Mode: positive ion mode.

{"Spectrum": "F1", "Pepmass": 639.3383, "peak_list": [[110.095,24],[123.046,14],[150.092,25,"C9H12NO+"],[177.054,15,"C10H9O3+"],[219.149,50,"C13H19N2O+"],[222.113,100,"C12H16NO3+"],[223.113,20,"C16H15O+"],[291.169,23,"C16H23N2O3+"],[293.184,62],[294.191,20,"C13H28NO6+"],[603.313,12],[621.327,22,"C34H45N4O7+"],[637.258,12],[639.335,93,"C34H47N4O8+ precursor"]]}
Annotation: Best ion formula, uncertain: C34H47N4O8+. Elutes at 5.0 min.

{"Spectrum": "F2", "Pepmass": 430.2422, "peak_list": [[99.044,5,"C5H7O2+"],[102.091,11,"C5H12NO+"],[115.039,13,"C5H7O3+ (piece *C(=O)CCC(=O)OC)"],[123.116,13,"C9H15+"],[159.065,39,"C7H11O4+ (piece *CCOC(=O)CCC(=O)OC)"],[176.091,10,"C7H14NO4+"],[216.123,100,"C10H18NO4+"],[217.127,12],[242.137,9,"C12H20NO4+"],[283.157,4],[430.240,12,"C21H36NO8+ precursor"]]}
Annotation: Likely COC(=O)CCC(=O)OCCN1C(C)(C)CC(OC(=O)CCC(=O)OC)CC1(C)C (C21H35NO8, [M+H]+). Elutes at 5.0 min.
Possible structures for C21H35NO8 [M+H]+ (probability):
COC(=O)CCC(=O)OCCN1C(C)(C)CC(OC(=O)CCC(=O)OC)CC1(C)C 76%
other 24%

{"Spectrum": "F3", "Pepmass": 691.3326, "peak_list": [[145.027,16],[163.038,17,"C7H5N3O2+•"],[177.057,22,"C13H7N+•"],[220.098,46,"C12H14NO3+"],[221.094,22,"C14H11N3+•"],[222.111,60],[293.187,41,"C16H25N2O3+"],[511.294,17],[529.301,36],[537.250,16,"C31H37O8+"],[540.006,15],[622.029,22],[689.302,15],[691.330,100,"C37H47N4O9+ precursor"]]}
Annotation: Best ion formula, uncertain: C37H47N4O9+. Elutes at 5.0 min.

{"Spectrum": "F4", "Pepmass": 311.0758, "peak_list": [[103.059,10],[117.034,48,"C8H5O+"],[134.035,10],[145.029,90,"C9H5O2+"],[146.031,10],[149.060,20,"C9H9O2+"],[160.094,13],[177.055,100,"C10H9O3+"],[181.099,12],[192.076,10],[193.081,12],[194.122,15],[291.134,11],[291.158,11]]}
Annotation: [M+H]+ of C14H14O8; a weak lead is feruloyl malate, COc1cc(C=CC(=O)OC(CC(=O)O)C(=O)O)ccc1O or something close to it. Class: Cinnamic acids and derivatives. Elutes at 5.1 min.
Possible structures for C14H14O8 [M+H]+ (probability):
feruloyl malate, COc1cc(C=CC(=O)OC(CC(=O)O)C(=O)O)ccc1O 22%
COc1cc(C=CC(=O)OC(=O)C(O)CC(=O)O)ccc1O 4%
other 74%

{"Spectrum": "F5", "Pepmass": 312.1229, "peak_list": [[106.042,14,"C7H6O+•"],[117.033,41,"C8H5O+"],[134.062,13],[145.028,89,"C9H5O2+"],[146.066,11],[149.057,32],[159.062,13],[162.087,13],[177.054,100,"C10H9O3+"],[178.055,19],[181.096,11],[199.070,12],[214.087,11,"C13H12NO2+"],[312.125,11,"C18H18NO4+ precursor"]]}
Annotation: Ion formula C18H18NO4+; adduct and structure open. Elutes at 5.1 min.
Possible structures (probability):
N-trans-Feruloyloctopamine, COc1cc(C=CC(=O)NCC(O)c2ccc(O)cc2)ccc1O as [M+H-H2O]+ 30%
COc1cc(C=CC(=O)c2ccc(NC(C)=O)cc2)ccc1O as [M+H]+ 4%
other 66%

{"Spectrum": "F6", "Pepmass": 693.3439, "peak_list": [[129.102,17,"C6H13N2O+"],[130.049,23],[147.075,24],[177.055,20,"C10H9O3+"],[222.111,81],[223.114,21],[230.076,57,"C8H12N3O5+"],[293.184,28],[326.172,56,"C15H24N3O5+"],[364.197,17,"C16H30NO8+"],[502.296,20,"C32H40NO4+"],[580.817,31],[581.316,18],[693.346,100,"C37H49N4O9+ precursor"]]}
Annotation: Tentatively O=C(C=Cc1ccc(O)c(O)c1)NCCCN(CCCCNCCCNC(=O)CCc1ccc(O)c(O)c1)C(=O)CCc1ccc(O)c(O)c1 (C37H48N4O9, [M+H]+). A better scan would help confirm this. Elutes at 5.1 min.
Possible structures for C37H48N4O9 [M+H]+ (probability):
O=C(C=Cc1ccc(O)c(O)c1)NCCCN(CCCCNCCCNC(=O)CCc1ccc(O)c(O)c1)C(=O)CCc1ccc(O)c(O)c1 57%
other 43%

{"Spectrum": "F7", "Pepmass": 400.1505, "peak_list": [[117.072,16],[118.070,20],[130.064,25],[146.058,48],[160.041,24],[170.059,16,"C11H8NO+"],[178.051,19,"C9H8NO3+"],[188.071,100,"C11H10NO2+"],[189.071,15,"C15H9+"],[222.119,18],[267.115,22,"C16H15N2O2+"],[297.119,18,"C14H19NO6+•"],[323.100,26,"C18H15N2O4+"],[383.127,15]]}
Annotation: Best ion formula, uncertain: C20H22N3O6+. Elutes at 5.1 min.

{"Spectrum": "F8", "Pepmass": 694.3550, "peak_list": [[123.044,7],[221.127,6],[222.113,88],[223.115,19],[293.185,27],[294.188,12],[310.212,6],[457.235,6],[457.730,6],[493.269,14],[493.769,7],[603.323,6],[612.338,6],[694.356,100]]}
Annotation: Best ion formula, uncertain: C37H49N4O9+. The selected precursor is its M+1 isotope peak. Elutes at 5.1 min.

{"Spectrum": "F9", "Pepmass": 412.1949, "peak_list": [[95.093,68],[155.144,100,"C10H19O+"],[163.041,84],[176.067,71,"C5H10N3O4+"],[177.103,73,"C10H13N2O+"],[197.074,78],[203.153,80,"C13H19N2+"],[213.090,65],[290.118,73,"C19H16NO2+"],[323.062,87],[326.143,68],[353.145,92],[366.156,66,"C19H20N5O3+"],[367.154,93,"C20H21N3O4+•"]]}
Annotation: Ion C21H26N5O4+, likely [M+H]+ of C21H25N5O4; structure open. Class: Carboxylic acids and derivatives. A better scan would help confirm this. Elutes at 5.2 min.

{"Spectrum": "F10", "Pepmass": 472.1746, "peak_list": [[112.040,22,"C5H6NO2+"],[130.050,87,"C5H8NO3+"],[163.075,39,"C10H11O2+"],[164.081,28],[167.015,41,"C8H7O2S+"],[177.035,17,"C8H7N3S+•"],[197.064,100,"C10H13O2S+"],[223.078,30,"C12H15O2S+"],[240.104,52],[241.110,10,"C9H21O5S+"],[251.073,16,"C13H15O3S+"],[306.116,11,"C16H20NO3S+"],[343.131,22,"C15H23N2O5S+"],[397.141,19,"C18H25N2O6S+"]]}
Annotation: [M+H]+ of C20H29N3O8S; a weak lead is CC(C)(C)c1cc(O)c(SCC(NC(=O)CCC(N)C(=O)O)C(=O)NCC(=O)O)cc1O or something close to it. Class: Carboxylic acids and derivatives. Elutes at 5.3 min.
Possible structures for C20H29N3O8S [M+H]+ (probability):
CC(C)(C)c1cc(O)c(SCC(NC(=O)CCC(N)C(=O)O)C(=O)NCC(=O)O)cc1O 12%
other 88%

{"Spectrum": "F11", "Pepmass": 831.4156, "peak_list": [[120.081,2,"C8H10N+"],[222.112,16,"C12H16NO3+"],[293.186,9,"C16H25N2O3+"],[358.165,6,"C20H24NO5+"],[359.167,3],[429.238,3],[430.244,2,"C21H36NO8+"],[474.259,2,"C25H36N3O6+"],[593.280,2],[610.312,2],[695.359,6],[813.390,2],[829.401,6],[831.417,100,"C45H59N4O11+ precursor"]]}
Annotation: Best ion formula, uncertain: C45H59N4O11+. Elutes at 5.3 min.

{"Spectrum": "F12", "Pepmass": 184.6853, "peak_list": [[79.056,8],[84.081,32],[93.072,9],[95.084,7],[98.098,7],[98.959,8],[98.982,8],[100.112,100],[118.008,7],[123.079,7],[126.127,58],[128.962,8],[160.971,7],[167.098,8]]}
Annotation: No confident formula. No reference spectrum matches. Elutes at 5.3 min.

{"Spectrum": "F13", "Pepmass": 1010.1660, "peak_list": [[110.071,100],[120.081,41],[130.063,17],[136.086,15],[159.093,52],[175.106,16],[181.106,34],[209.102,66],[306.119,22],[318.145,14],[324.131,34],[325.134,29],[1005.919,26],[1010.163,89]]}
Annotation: By mass alone: 120.081 C8H10N+. No confident formula. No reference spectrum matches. Elutes at 5.3 min.

{"Spectrum": "F14", "Pepmass": 368.3629, "peak_list": [[97.065,6,"C6H9O+"],[100.112,100,"C6H14N+"],[111.080,6,"C7H11O+"],[126.128,26,"C8H16N+"],[212.069,7],[216.249,6],[237.095,7],[278.250,10],[279.149,6],[323.307,16,"C20H39N2O+"],[326.179,6],[366.200,6],[366.369,6],[368.362,69,"C22H46N3O+ precursor"]]}
Annotation: Best ion formula, uncertain: C22H46N3O+. A better scan would help confirm this. Elutes at 5.3 min.
Possible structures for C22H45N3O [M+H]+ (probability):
C=CCCCCCCCC(=O)N(CCCCN(C)C)CCCCN(C)C (in silico) 13%
other 87%

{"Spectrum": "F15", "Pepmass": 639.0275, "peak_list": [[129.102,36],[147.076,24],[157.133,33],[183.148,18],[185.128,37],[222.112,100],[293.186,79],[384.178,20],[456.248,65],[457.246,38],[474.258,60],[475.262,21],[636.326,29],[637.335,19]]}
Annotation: By mass alone: 147.076 C5H11N2O3+. No confident formula. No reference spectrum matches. Elutes at 5.3 min.

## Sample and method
Species: Solanum tuberosum
Instrument: maXis Impact
Material: potato tuber
Flesh color: White
Treatment: Fries
Strain: Russet Burbank
Method: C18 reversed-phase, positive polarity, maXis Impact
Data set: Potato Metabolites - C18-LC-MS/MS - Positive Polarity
Keywords: Potato metabolites
Repository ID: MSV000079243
